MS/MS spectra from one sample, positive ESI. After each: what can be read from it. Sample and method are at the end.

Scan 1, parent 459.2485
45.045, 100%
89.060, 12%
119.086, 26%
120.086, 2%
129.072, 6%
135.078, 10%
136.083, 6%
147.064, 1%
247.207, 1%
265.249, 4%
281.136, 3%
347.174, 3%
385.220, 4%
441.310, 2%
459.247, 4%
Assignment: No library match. No confident formula. By mass alone: 119.086 C9H11+, 89.060 C4H9O2+. Retention time: 430 s.

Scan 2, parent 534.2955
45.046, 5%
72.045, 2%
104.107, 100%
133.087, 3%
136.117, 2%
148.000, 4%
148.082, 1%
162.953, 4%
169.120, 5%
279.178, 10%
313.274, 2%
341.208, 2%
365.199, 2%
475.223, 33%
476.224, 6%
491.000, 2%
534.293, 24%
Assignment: Probably LPC 16:0, C24H50NO7P, as [M+K]+. (p = 0.77). Retention time: 432 s.
Annotated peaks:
104.107 = C5H14NO+
475.223 = C21H41KO7P+ (loss of C3H9N)
534.293 = C24H50KNO7P+ (precursor)

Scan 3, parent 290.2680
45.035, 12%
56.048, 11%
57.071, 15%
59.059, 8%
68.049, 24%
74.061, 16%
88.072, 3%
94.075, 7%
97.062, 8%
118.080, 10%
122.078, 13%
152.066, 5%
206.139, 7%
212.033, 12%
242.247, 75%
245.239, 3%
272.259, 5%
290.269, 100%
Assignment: Ion formula C16H36NO3+; adduct and structure open. A better scan would help confirm this. (p = 0.92). Retention time: 433 s.
Annotated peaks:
56.048 = C3H6N+
68.049 = C4H6N+
74.061 = C3H8NO+
242.247 = C15H32NO+ (loss of CH4O2)
272.259 = C16H34NO2+ (loss of H2O)
290.269 = C16H36NO3+ (precursor)

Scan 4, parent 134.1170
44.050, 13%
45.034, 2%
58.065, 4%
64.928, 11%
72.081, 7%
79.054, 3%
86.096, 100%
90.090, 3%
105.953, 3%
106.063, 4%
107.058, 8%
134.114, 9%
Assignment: C6H16NO2+; most likely C6H15NO2 as [M+H]+. No structure assigned. (p = 0.90). Retention time: 435 s.
Annotated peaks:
44.050 = C2H6N+ (loss of C4H10O2)
72.081 = C4H10N+ (loss of C2H6O2)
86.096 = C5H12N+ (loss of CH4O2)

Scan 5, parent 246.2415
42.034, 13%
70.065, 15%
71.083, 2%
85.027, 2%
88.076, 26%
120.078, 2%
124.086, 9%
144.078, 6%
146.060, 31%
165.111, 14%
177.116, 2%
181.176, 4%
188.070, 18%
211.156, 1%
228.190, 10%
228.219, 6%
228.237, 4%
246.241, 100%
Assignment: Best ion formula, uncertain: C14H32NO2+. A better scan would help confirm this. Retention time: 447 s.

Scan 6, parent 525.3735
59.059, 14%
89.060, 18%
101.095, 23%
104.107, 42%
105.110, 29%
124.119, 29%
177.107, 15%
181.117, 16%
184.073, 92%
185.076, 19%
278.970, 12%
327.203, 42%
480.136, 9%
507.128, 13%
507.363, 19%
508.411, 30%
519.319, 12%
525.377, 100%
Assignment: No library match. No confident formula. Mass differences fit H2O to 507.363. By mass alone: 104.107 C5H14NO+, 89.060 C4H9O2+, 59.059 C2H7N2+. Possible markers: 104.107 (choline), 89.060 (polyethylene glycol unit). Retention time: 451 s.

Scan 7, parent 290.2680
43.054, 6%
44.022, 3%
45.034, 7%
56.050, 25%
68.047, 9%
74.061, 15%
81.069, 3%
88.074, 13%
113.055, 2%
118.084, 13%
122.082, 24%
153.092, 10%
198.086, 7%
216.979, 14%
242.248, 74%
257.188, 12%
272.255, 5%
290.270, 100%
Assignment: Best ion formula, uncertain: C16H36NO3+. This spectrum alone may not be enough to confirm it. Retention time: 468 s.

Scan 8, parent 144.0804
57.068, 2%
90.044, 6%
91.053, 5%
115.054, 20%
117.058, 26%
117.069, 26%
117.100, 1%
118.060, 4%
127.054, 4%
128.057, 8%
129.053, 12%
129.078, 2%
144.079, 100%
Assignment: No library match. No confident formula. Mass differences fit NH3 to 127.054, HCN to 117.069. By mass alone: 127.054 C10H7+, 115.054 C9H7+. Retention time: 470 s.

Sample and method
Organism or sample type: Homo sapiens
Mass spectrometer: 6545 Q-TOF LC/MS
Dataset: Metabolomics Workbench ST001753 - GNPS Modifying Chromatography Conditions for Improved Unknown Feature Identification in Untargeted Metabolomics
Keywords: GNPS
